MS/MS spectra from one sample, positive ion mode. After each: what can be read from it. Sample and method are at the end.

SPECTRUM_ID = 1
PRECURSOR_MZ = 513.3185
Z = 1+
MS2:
m/z 171.1380, Int. 1.00 "C10H19O2+"
m/z 513.3204, Int. 0.71 "C29H46NaO6+ (precursor)"
m/z 356.1958, Int. 0.70 "C20H29NaO4+•"
m/z 85.0285, Int. 0.43 "C4H5O2+"
m/z 81.0700, Int. 0.24 "C6H9+"
m/z 89.0597, Int. 0.20
m/z 95.0855, Int. 0.19 "C7H11+"
m/z 119.0854, Int. 0.18 "C9H11+"
m/z 443.2107, Int. 0.18
m/z 172.1414, Int. 0.15
m/z 79.0544, Int. 0.14 "C6H7+"
m/z 133.1012, Int. 0.14
m/z 444.2149, Int. 0.14
m/z 107.0854, Int. 0.14 "C8H11+"
m/z 93.0699, Int. 0.13 "C7H9+"
m/z 67.0545, Int. 0.13 "C5H7+"
m/z 60.0812, Int. 0.12
m/z 91.0542, Int. 0.11 "C7H7+"
$$$$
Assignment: Tentative composition C29H46NaO6+. This ion alone may not settle the call. (p = 0.64). Elutes at 5.3 min.

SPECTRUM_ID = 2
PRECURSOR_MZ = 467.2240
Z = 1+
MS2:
m/z 467.2238, Int. 1.00 "C22H36NaO9+ (precursor)"
m/z 347.1833, Int. 0.55
m/z 407.2040, Int. 0.55 "C20H32NaO7+ (C2H4O2 lost)"
m/z 205.1589, Int. 0.32 "C14H21O+"
m/z 265.1795, Int. 0.27 "C16H25O3+"
m/z 107.0856, Int. 0.25 "C8H11+"
m/z 287.1613, Int. 0.25 "C16H24NaO3+"
m/z 85.0286, Int. 0.17 "C4H5O2+"
m/z 83.0493, Int. 0.17 "C5H7O+"
m/z 81.0700, Int. 0.15 "C6H9+"
m/z 95.0855, Int. 0.14 "C7H11+"
m/z 93.0698, Int. 0.13 "C7H9+"
m/z 187.1481, Int. 0.12 "C14H19+"
m/z 121.1010, Int. 0.12 "C9H13+"
m/z 145.1011, Int. 0.10 "C11H13+"
m/z 163.1483, Int. 0.10 "C12H19+"
m/z 57.0340, Int. 0.10 "C3H5O+"
m/z 147.1170, Int. 0.09 "C11H15+"
$$$$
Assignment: C22H36NaO9+; most likely C22H36O9 as [M+Na]+. No structure assigned. (p = 0.87). Elutes at 5.5 min.

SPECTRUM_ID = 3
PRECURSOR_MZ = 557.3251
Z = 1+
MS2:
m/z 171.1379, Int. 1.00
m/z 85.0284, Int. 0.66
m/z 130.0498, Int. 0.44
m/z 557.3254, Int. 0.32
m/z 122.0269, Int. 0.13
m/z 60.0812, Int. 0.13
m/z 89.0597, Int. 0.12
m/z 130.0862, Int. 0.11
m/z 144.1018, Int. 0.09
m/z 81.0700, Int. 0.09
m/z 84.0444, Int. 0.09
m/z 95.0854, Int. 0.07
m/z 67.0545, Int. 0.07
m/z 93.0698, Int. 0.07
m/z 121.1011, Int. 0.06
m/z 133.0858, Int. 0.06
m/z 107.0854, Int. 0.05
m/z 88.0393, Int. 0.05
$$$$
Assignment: Ranked ion formulas (unconfirmed): C28H49N2O7S+ (100% of fragment height). Fragments with one fitting formula: 130.0498 C5H8NO3+, 121.1011 C9H13+, 107.0854 C8H11+, 95.0854 C7H11+, 93.0698 C7H9+, 89.0597 C4H9O2+, 88.0393 C3H6NO2+, 85.0284 C4H5O2+, 84.0444 C4H6NO+, 81.0700 C6H9+, 67.0545 C5H7+, 60.0812 C3H10N+. Elutes at 5.2 min.

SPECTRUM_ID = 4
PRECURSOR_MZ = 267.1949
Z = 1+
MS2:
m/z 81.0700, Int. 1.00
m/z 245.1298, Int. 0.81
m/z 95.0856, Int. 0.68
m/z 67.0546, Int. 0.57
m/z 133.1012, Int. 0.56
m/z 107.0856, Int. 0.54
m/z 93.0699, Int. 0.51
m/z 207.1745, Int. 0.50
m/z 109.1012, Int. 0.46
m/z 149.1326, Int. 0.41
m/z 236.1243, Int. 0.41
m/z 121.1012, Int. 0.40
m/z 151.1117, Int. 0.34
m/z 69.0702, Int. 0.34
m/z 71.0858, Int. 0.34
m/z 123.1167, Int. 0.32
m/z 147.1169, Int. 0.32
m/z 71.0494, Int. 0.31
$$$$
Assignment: Mass differences fit C2H4O2 to 207.1745. Fragments with one fitting formula: 149.1326 C11H17+, 147.1169 C11H15+, 123.1167 C9H15+, 121.1012 C9H13+, 109.1012 C8H13+, 107.0856 C8H11+, 95.0856 C7H11+, 93.0699 C7H9+, 81.0700 C6H9+, 71.0858 C5H11+, 71.0494 C4H7O+, 69.0702 C5H9+, 67.0546 C5H7+. Elutes at 5.9 min.

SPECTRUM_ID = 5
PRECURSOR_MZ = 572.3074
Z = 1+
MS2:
m/z 95.0491, Int. 1.00 "C6H7O+"
m/z 255.1742, Int. 0.40 "C18H23O+"
m/z 95.0855, Int. 0.26 "C7H11+"
m/z 89.0597, Int. 0.26 "C4H9O2+"
m/z 165.0910, Int. 0.21 "C10H13O2+"
m/z 145.1012, Int. 0.21 "C11H13+"
m/z 197.1323, Int. 0.19 "C15H17+"
m/z 171.1167, Int. 0.19 "C13H15+"
m/z 117.0698, Int. 0.18 "C9H9+"
m/z 131.0855, Int. 0.16 "C10H11+"
m/z 81.0701, Int. 0.16 "C6H9+"
m/z 129.0697, Int. 0.16 "C10H9+"
m/z 143.0858, Int. 0.15 "C11H11+"
m/z 73.0650, Int. 0.14 "C4H9O+"
m/z 171.1379, Int. 0.14 "C10H19O2+"
m/z 93.0698, Int. 0.13 "C7H9+"
m/z 169.1012, Int. 0.13 "C13H13+"
m/z 107.0855, Int. 0.13 "C8H11+"
$$$$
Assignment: C28H46NO11+; most likely C28H42O11 as [M+NH4]+. No structure assigned. This ion alone may not settle the call. (p = 0.86). Elutes at 5.7 min.

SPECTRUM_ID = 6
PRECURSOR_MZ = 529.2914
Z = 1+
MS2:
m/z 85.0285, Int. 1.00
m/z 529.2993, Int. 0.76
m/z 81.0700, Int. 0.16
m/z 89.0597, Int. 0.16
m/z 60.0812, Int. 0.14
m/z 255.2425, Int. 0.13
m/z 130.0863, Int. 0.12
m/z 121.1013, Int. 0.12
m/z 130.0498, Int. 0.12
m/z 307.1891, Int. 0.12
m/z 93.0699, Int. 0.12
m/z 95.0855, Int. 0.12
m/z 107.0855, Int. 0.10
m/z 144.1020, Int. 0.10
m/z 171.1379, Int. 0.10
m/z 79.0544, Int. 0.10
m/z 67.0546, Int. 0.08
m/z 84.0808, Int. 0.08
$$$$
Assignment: Ranked ion formulas (unconfirmed): C29H41N2O7+ (100% of fragment height). Fragments with one fitting formula: 130.0498 C5H8NO3+, 121.1013 C9H13+, 107.0855 C8H11+, 95.0855 C7H11+, 93.0699 C7H9+, 89.0597 C4H9O2+, 85.0285 C4H5O2+, 84.0808 C5H10N+, 81.0700 C6H9+, 79.0544 C6H7+, 67.0546 C5H7+, 60.0812 C3H10N+. Elutes at 5.0 min.

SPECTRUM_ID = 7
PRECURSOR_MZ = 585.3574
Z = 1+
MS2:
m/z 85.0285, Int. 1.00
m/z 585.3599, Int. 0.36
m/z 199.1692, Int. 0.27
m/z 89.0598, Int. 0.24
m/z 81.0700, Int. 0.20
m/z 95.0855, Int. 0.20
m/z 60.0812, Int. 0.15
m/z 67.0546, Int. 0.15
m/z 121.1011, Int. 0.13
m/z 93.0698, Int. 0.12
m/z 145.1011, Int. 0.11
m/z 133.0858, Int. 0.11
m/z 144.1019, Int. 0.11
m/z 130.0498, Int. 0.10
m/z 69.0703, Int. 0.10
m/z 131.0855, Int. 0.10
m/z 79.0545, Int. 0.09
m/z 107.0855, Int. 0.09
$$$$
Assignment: Fragments with one fitting formula: 145.1011 C11H13+, 131.0855 C10H11+, 130.0498 C5H8NO3+, 121.1011 C9H13+, 107.0855 C8H11+, 95.0855 C7H11+, 93.0698 C7H9+, 89.0598 C4H9O2+, 85.0285 C4H5O2+, 81.0700 C6H9+, 79.0545 C6H7+, 69.0703 C5H9+, 67.0546 C5H7+, 60.0812 C3H10N+. Elutes at 5.9 min.

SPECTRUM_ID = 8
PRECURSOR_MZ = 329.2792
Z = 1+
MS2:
m/z 84.0809, Int. 1.00 "C5H10N+"
m/z 329.2794, Int. 0.22 "C18H37N2O3+ (precursor)"
m/z 130.0862, Int. 0.18 "C6H12NO2+"
m/z 129.1022, Int. 0.16 "C6H13N2O+"
m/z 266.2475, Int. 0.12 "C17H32NO+ (CH5NO2 lost)"
m/z 147.1127, Int. 0.10 "C6H15N2O2+"
m/z 85.0841, Int. 0.02
m/z 57.0704, Int. 0.02
m/z 95.0854, Int. 0.02
m/z 109.1012, Int. 0.01
m/z 71.0858, Int. 0.01
$$$$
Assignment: Tentatively Lauroyl Lysine, CCCCCCCCCCCC(=O)NCCCCC(N)C(=O)O or a related isomer (C18H36N2O3, [M+H]+). (p = 0.65). Elutes at 5.1 min.
Chance of each structure for C18H36N2O3 [M+H]+: Lauroyl Lysine, CCCCCCCCCCCC(=O)NCCCCC(N)C(=O)O: 65% | Lys-C12:0, CCCCCCCCCCCC(=O)NC(CCCCN)C(=O)O: 10% | something else: 25%

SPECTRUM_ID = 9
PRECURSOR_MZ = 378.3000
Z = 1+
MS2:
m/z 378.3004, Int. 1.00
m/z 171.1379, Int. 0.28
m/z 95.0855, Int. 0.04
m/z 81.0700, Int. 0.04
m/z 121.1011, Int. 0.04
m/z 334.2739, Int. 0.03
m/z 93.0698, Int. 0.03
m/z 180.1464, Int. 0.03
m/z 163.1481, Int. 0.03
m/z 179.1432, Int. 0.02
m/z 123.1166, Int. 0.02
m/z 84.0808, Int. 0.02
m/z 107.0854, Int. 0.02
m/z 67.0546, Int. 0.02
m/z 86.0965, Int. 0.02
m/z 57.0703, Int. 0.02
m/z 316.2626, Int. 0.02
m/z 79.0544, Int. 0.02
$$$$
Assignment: Ranked ion formulas (unconfirmed): C23H40NO3+ (92% of fragment height). If right, neutral C23H39NO3, [M+H]+. If C23H40NO3+: main product ions: 334.2739 C21H36NO2+, 316.2626 C21H34NO+, 179.1432 C12H19O+, 171.1379 C10H19O2+, 163.1481 C12H19+, 123.1166 C9H15+, 121.1011 C9H13+, 107.0854 C8H11+, 95.0855 C7H11+, 93.0698 C7H9+, 86.0965 C5H12N+, 84.0808 C5H10N+, 81.0700 C6H9+, 79.0544 C6H7+, 67.0546 C5H7+, 57.0703 C4H9+. Elutes at 5.2 min.

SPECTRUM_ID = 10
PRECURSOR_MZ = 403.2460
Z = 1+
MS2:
m/z 403.2471, Int. 1.00 "C24H35O5+ (precursor)"
m/z 191.1066, Int. 0.20 "C12H15O2+"
m/z 162.1125, Int. 0.14
m/z 180.1019, Int. 0.10
m/z 151.0755, Int. 0.05 "C9H11O2+"
m/z 205.1225, Int. 0.05 "C13H17O2+"
m/z 95.0854, Int. 0.05 "C7H11+"
m/z 177.0910, Int. 0.04 "C11H13O2+"
m/z 81.0701, Int. 0.04 "C6H9+"
m/z 149.0962, Int. 0.03 "C10H13O+"
m/z 165.0910, Int. 0.02 "C10H13O2+"
m/z 385.2296, Int. 0.02
m/z 109.1012, Int. 0.02 "C8H13+"
m/z 67.0546, Int. 0.02 "C5H7+"
m/z 121.1011, Int. 0.02 "C9H13+"
m/z 147.1168, Int. 0.02 "C11H15+"
m/z 93.0698, Int. 0.02 "C7H9+"
m/z 133.1012, Int. 0.02
$$$$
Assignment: Tentative composition C24H35O5+. This ion alone may not settle the call. (p = 0.62). Elutes at 5.0 min.

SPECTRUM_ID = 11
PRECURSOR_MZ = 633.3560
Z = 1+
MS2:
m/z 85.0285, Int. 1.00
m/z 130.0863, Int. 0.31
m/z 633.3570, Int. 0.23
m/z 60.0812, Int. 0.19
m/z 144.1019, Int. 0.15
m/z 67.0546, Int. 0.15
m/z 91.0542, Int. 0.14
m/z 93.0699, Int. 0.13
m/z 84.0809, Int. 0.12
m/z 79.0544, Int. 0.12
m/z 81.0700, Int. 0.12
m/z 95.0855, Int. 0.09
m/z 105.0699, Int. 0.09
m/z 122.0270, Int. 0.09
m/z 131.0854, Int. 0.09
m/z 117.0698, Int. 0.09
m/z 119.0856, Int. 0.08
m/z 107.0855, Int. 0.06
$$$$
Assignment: Ranked ion formulas (unconfirmed): C34H53N2O7S+ (100% of fragment height). Fragments with one fitting formula: 131.0854 C10H11+, 119.0856 C9H11+, 117.0698 C9H9+, 107.0855 C8H11+, 105.0699 C8H9+, 95.0855 C7H11+, 93.0699 C7H9+, 91.0542 C7H7+, 85.0285 C4H5O2+, 84.0809 C5H10N+, 81.0700 C6H9+, 79.0544 C6H7+, 67.0546 C5H7+, 60.0812 C3H10N+. Elutes at 5.9 min.

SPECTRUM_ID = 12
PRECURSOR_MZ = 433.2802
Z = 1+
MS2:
m/z 137.0458, Int. 1.00 "C5H5N4O+"
m/z 415.2704, Int. 0.35 "C23H35N4O3+ (H2O lost)"
m/z 81.0700, Int. 0.12 "C6H9+"
m/z 95.0855, Int. 0.09 "C7H11+"
m/z 136.0618, Int. 0.09
m/z 119.0855, Int. 0.08 "C9H11+"
m/z 85.0285, Int. 0.08 "C4H5O2+"
m/z 89.0597, Int. 0.07
m/z 373.2736, Int. 0.07
m/z 159.1168, Int. 0.06 "C12H15+"
m/z 121.1012, Int. 0.06 "C9H13+"
m/z 93.0699, Int. 0.06 "C7H9+"
m/z 86.0965, Int. 0.06 "C5H12N+"
m/z 69.0702, Int. 0.06 "C5H9+"
m/z 355.2640, Int. 0.06
m/z 109.1011, Int. 0.06 "C8H13+"
m/z 107.0856, Int. 0.05 "C8H11+"
m/z 433.2809, Int. 0.05 "C23H37N4O4+ (precursor)"
$$$$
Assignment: C23H37N4O4+; most likely C23H36N4O4 as [M+H]+. No structure assigned. (p = 0.75). Elutes at 5.3 min.

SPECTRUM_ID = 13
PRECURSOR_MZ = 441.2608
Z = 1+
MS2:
m/z 155.0104, Int. 1.00 "C3H8O5P+"
m/z 98.9842, Int. 0.44 "H4O4P+"
m/z 185.1536, Int. 0.16 "C11H21O2+"
m/z 173.0210, Int. 0.13 "C3H10O6P+"
m/z 229.0472, Int. 0.12 "C6H14O7P+"
m/z 69.0702, Int. 0.07 "C5H9+"
m/z 83.0856, Int. 0.07 "C6H11+"
m/z 97.1012, Int. 0.07 "C7H13+"
m/z 57.0340, Int. 0.05 "C3H5O+"
m/z 57.0703, Int. 0.05 "C4H9+"
m/z 95.0856, Int. 0.04
m/z 71.0858, Int. 0.04
m/z 186.1570, Int. 0.03
m/z 111.1168, Int. 0.03
m/z 81.0700, Int. 0.03
m/z 55.0547, Int. 0.02
m/z 109.1012, Int. 0.02
m/z 165.0910, Int. 0.02
$$$$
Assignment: A weak lead: LPG O-14:1, C20H41O8P, [M+H]+. (p = 0.63). Elutes at 5.6 min.

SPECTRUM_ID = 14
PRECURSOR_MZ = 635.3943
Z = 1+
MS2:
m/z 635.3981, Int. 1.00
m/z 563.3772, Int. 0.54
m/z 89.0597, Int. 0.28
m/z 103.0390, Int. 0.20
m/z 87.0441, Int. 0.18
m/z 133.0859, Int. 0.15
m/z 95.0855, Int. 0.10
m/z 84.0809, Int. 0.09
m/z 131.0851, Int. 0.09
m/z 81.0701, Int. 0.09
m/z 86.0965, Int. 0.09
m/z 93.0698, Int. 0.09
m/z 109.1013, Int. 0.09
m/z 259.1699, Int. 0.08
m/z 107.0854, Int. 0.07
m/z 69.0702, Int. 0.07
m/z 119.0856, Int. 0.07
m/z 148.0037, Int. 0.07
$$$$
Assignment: Fragments with one fitting formula: 131.0851 C10H11+, 119.0856 C9H11+, 109.1013 C8H13+, 107.0854 C8H11+, 103.0390 C4H7O3+, 95.0855 C7H11+, 93.0698 C7H9+, 89.0597 C4H9O2+, 87.0441 C4H7O2+, 86.0965 C5H12N+, 84.0809 C5H10N+, 81.0701 C6H9+, 69.0702 C5H9+. Elutes at 5.2 min.

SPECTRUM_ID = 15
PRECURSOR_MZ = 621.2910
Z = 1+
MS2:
m/z 103.0390, Int. 1.00 "C4H7O3+"
m/z 89.0597, Int. 0.89
m/z 315.1329, Int. 0.71 "C17H19N2O4+"
m/z 87.0441, Int. 0.70 "C4H7O2+"
m/z 466.1966, Int. 0.69 "C25H28N3O6+"
m/z 243.1375, Int. 0.51 "C16H19O2+"
m/z 133.0860, Int. 0.44
m/z 301.1539, Int. 0.37 "C17H21N2O3+"
m/z 603.2802, Int. 0.31 "C33H39N4O7+ (H2O lost)"
m/z 81.0701, Int. 0.29 "C6H9+"
m/z 161.0959, Int. 0.28 "C11H13O+"
m/z 183.1169, Int. 0.24 "C14H15+"
m/z 95.0854, Int. 0.22 "C7H11+"
m/z 406.1768, Int. 0.22 "C23H24N3O4+"
m/z 143.0856, Int. 0.21 "C11H11+"
m/z 131.0704, Int. 0.19 "C6H11O3+"
m/z 147.0803, Int. 0.19 "C10H11O+"
m/z 93.0700, Int. 0.18 "C7H9+"
$$$$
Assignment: C33H41N4O8+; most likely C33H40N4O8 as [M+H]+. No structure assigned. A better scan would help confirm this. (p = 0.88). Elutes at 5.1 min.

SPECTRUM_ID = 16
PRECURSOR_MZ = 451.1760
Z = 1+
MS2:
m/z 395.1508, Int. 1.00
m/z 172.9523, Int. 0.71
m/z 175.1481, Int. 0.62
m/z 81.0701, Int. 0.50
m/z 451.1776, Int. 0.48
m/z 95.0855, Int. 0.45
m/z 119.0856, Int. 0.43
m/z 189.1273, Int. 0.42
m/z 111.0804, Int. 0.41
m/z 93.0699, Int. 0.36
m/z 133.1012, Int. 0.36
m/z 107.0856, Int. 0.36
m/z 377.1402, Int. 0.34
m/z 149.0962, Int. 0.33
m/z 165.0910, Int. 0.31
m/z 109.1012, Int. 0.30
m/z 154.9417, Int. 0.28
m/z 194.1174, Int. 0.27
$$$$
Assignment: Fragments with one fitting formula: 119.0856 C9H11+, 109.1012 C8H13+, 107.0856 C8H11+, 95.0855 C7H11+, 93.0699 C7H9+, 81.0701 C6H9+. Elutes at 5.1 min.

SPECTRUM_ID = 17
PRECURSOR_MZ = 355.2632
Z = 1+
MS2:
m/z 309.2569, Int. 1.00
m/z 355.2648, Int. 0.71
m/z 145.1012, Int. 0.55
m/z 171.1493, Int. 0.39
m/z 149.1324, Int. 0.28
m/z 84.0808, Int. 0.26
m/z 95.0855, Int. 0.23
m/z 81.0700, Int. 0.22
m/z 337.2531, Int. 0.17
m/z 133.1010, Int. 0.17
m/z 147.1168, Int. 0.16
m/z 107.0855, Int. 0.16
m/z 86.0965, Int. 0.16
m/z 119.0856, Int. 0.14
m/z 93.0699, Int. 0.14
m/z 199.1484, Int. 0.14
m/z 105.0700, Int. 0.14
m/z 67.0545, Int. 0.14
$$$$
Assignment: Mass differences fit H2O to 337.2531, CH2O2 to 309.2569. Fragments with one fitting formula: 149.1324 C11H17+, 147.1168 C11H15+, 145.1012 C11H13+, 119.0856 C9H11+, 107.0855 C8H11+, 105.0700 C8H9+, 95.0855 C7H11+, 93.0699 C7H9+, 86.0965 C5H12N+, 84.0808 C5H10N+, 81.0700 C6H9+, 67.0545 C5H7+. Elutes at 5.4 min.

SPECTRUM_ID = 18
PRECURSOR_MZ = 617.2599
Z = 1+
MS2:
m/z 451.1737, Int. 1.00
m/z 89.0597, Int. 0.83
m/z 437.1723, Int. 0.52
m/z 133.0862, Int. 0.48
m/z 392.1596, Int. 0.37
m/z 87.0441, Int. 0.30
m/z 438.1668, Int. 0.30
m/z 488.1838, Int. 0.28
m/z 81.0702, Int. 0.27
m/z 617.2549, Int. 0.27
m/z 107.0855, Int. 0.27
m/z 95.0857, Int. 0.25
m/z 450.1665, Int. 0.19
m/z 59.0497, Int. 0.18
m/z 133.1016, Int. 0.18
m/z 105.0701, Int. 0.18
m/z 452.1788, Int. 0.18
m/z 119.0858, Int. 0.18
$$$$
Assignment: Fragments with one fitting formula: 119.0858 C9H11+, 107.0855 C8H11+, 105.0701 C8H9+, 95.0857 C7H11+, 89.0597 C4H9O2+, 87.0441 C4H7O2+, 81.0702 C6H9+, 59.0497 C3H7O+. Elutes at 5.6 min.

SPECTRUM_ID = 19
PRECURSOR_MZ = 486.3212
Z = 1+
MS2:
m/z 85.0285, Int. 1.00 "C4H5O2+"
m/z 486.3200, Int. 0.36 "C29H44NO5+ (precursor)"
m/z 67.0546, Int. 0.15 "C5H7+"
m/z 91.0542, Int. 0.15 "C7H7+"
m/z 93.0699, Int. 0.15 "C7H9+"
m/z 79.0544, Int. 0.14 "C6H7+"
m/z 95.0855, Int. 0.13 "C7H11+"
m/z 105.0699, Int. 0.12 "C8H9+"
m/z 162.1125, Int. 0.11 "C7H16NO3+"
m/z 81.0700, Int. 0.11 "C6H9+"
m/z 131.0855, Int. 0.11 "C10H11+"
m/z 117.0699, Int. 0.10 "C9H9+"
m/z 119.0856, Int. 0.10 "C9H11+"
m/z 60.0812, Int. 0.08 "C3H10N+"
m/z 129.0698, Int. 0.07 "C10H9+"
m/z 145.1012, Int. 0.07 "C11H13+"
m/z 107.0855, Int. 0.06 "C8H11+"
m/z 144.1021, Int. 0.06 "C7H14NO2+"
$$$$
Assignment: A weak lead: CAR 22:7;O, C29H43NO5, [M+H]+. (p = 0.50). Elutes at 5.6 min.

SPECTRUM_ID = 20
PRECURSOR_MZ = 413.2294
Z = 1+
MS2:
m/z 155.0104, Int. 1.00 "C3H8O5P+"
m/z 98.9842, Int. 0.41 "H4O4P+"
m/z 173.0210, Int. 0.13 "C3H10O6P+"
m/z 229.0472, Int. 0.11 "C6H14O7P+"
m/z 97.1012, Int. 0.08 "C7H13+"
m/z 69.0702, Int. 0.07 "C5H9+"
m/z 83.0856, Int. 0.06 "C6H11+"
m/z 57.0339, Int. 0.05 "C3H5O+"
m/z 111.1169, Int. 0.04 "C8H15+"
m/z 57.0704, Int. 0.03
m/z 71.0858, Int. 0.03
m/z 95.0855, Int. 0.03
m/z 55.0547, Int. 0.03
m/z 85.1013, Int. 0.03
m/z 81.0700, Int. 0.02
m/z 109.1012, Int. 0.02
m/z 241.2160, Int. 0.02
m/z 86.0965, Int. 0.01
$$$$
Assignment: A weak lead: LPG O-12:1, C18H37O8P, [M+H]+. (p = 0.82). Elutes at 5.1 min.

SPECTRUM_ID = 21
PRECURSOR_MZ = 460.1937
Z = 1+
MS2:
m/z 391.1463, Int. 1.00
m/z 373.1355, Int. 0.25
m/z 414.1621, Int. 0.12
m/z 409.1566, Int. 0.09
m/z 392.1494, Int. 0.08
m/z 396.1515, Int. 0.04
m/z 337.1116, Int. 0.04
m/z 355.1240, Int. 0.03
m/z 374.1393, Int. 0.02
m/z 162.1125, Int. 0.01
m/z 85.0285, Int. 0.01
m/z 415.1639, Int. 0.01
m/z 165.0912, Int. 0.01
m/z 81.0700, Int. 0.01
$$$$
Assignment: Ranked ion formulas (unconfirmed): C17H35NO11P+ (84% of fragment height). Elutes at 5.4 min.

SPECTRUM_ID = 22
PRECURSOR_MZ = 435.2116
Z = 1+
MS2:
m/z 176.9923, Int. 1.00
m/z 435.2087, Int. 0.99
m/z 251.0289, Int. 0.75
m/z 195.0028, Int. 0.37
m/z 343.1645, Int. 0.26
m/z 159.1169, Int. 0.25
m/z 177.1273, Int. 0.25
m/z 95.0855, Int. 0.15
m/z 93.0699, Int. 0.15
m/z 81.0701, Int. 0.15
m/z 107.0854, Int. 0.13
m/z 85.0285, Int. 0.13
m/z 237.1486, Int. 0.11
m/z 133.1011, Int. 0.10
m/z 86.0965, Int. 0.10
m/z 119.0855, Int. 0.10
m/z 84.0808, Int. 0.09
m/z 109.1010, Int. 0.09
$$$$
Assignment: Fragments with one fitting formula: 159.1169 C12H15+, 119.0855 C9H11+, 109.1010 C8H13+, 107.0854 C8H11+, 95.0855 C7H11+, 93.0699 C7H9+, 86.0965 C5H12N+, 85.0285 C4H5O2+, 84.0808 C5H10N+, 81.0701 C6H9+. Elutes at 5.1 min.

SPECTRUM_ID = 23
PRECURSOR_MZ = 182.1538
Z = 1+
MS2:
m/z 182.1539, Int. 1.00 "C11H20NO+ (precursor)"
m/z 113.9637, Int. 0.32
m/z 131.9742, Int. 0.15
m/z 95.0855, Int. 0.12 "C7H11+ (C4H9NO lost)"
m/z 81.0701, Int. 0.11 "C6H9+"
m/z 98.0600, Int. 0.09 "C5H8NO+ (C6H12 lost)"
m/z 55.0547, Int. 0.08 "C4H7+"
m/z 72.0810, Int. 0.07 "C4H10N+"
m/z 121.1012, Int. 0.06 "C9H13+ (C2H7NO lost)"
m/z 159.9692, Int. 0.06
m/z 141.9586, Int. 0.06
m/z 147.1168, Int. 0.06 "C11H15+ (H2O + NH3 lost)"
m/z 119.0854, Int. 0.04 "C9H11+ (C2H9NO lost)"
m/z 93.0699, Int. 0.04 "C7H9+ (C4H11NO lost)"
m/z 69.0702, Int. 0.04 "C5H9+"
m/z 56.9653, Int. 0.04
m/z 105.0700, Int. 0.04 "C8H9+ (C3H11NO lost)"
m/z 97.1011, Int. 0.04 "C7H13+ (C4H7NO lost)"
$$$$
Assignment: Tentative composition C11H20NO+. (p = 0.78). Elutes at 5.8 min.

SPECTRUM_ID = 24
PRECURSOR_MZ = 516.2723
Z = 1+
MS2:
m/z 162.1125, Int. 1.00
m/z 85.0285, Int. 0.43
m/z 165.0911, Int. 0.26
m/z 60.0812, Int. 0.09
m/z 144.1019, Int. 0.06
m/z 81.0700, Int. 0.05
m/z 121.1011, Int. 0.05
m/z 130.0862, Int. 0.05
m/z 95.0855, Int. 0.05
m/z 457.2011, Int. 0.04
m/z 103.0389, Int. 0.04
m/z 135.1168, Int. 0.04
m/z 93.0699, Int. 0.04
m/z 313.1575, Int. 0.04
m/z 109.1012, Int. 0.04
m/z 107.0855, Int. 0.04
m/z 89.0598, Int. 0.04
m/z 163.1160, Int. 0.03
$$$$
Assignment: Ranked ion formulas (unconfirmed): C32H38NO5+ (97% of fragment height). Fragments with one fitting formula: 121.1011 C9H13+, 85.0285 C4H5O2+, 81.0700 C6H9+, 60.0812 C3H10N+. Elutes at 5.0 min.

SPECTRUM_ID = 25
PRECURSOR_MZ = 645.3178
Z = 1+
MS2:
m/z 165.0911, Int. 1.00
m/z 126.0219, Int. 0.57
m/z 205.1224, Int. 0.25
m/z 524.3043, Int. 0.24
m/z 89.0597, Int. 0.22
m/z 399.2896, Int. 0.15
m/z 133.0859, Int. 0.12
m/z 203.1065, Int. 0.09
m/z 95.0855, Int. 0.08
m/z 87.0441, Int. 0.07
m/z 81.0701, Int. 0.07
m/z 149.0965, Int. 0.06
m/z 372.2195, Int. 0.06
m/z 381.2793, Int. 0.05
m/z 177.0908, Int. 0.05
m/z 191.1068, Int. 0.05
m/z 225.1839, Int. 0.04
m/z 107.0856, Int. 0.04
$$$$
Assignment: Fragments with one fitting formula: 149.0965 C10H13O+, 95.0855 C7H11+, 89.0597 C4H9O2+, 87.0441 C4H7O2+, 81.0701 C6H9+. Elutes at 5.1 min.

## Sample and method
Species: Homo sapiens
Mass spectrometer: Q Exactive
Study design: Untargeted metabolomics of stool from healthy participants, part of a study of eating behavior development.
Extract: ethanol-water (9:1)
Method: C18 RP-UHPLC, Q Exactive, positive mode
Material: stool
Clinical group: healthy
Project: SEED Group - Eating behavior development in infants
Tags: Metabolomics
